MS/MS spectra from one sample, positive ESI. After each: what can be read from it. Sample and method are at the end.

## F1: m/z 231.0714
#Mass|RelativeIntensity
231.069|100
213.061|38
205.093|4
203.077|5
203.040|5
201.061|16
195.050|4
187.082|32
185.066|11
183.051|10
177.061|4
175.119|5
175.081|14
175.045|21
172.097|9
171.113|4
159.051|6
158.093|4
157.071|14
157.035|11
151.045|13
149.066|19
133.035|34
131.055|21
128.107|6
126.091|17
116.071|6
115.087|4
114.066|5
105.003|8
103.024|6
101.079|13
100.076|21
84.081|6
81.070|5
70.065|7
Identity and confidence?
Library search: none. No formula scored well. Mass differences fit H2O to 213.061, CH2O to 201.061, CO2 to 187.082, C2H2O3 to 157.071. Low-mass fragments fit 114.066 C4H8N3O+. Observed at 0.4 min.

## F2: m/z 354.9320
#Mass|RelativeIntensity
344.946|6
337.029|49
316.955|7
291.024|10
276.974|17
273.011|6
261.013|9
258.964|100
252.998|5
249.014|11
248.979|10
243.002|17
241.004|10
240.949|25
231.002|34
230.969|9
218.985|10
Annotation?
Reads as inorganic or metal-containing ion. Observed at 0.3 min.

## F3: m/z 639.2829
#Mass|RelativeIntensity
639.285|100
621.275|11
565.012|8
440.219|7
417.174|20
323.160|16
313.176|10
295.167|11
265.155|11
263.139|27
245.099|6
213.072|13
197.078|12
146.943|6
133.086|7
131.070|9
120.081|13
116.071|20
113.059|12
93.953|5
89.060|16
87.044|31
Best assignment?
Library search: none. No formula scored well. Low-mass fragments fit 133.086 C6H13O3+, 131.070 C6H11O3+, 120.081 C8H10N+, 116.071 C5H10NO2+, 113.059 C6H9O2+, 89.060 C4H9O2+, 87.044 C4H7O2+. Often a marker: 133.086 (polyethylene glycol unit), 120.081 (phenylalanine immonium), 89.060 (polyethylene glycol unit); isomers are possible. Observed at 2.8 min.

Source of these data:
Species: Homo sapiens
Instrument: Q Exactive
Run details: treatment: bacteriophage therapy with antibiotics; extract: ethanol-water (9:1); clinical group: Staphylococcus aureus device infection; time: day 21; material: feces swab; method: C18 reverse phase, positive ESI, Q Exactive
Data set: Bacteriophage
MassIVE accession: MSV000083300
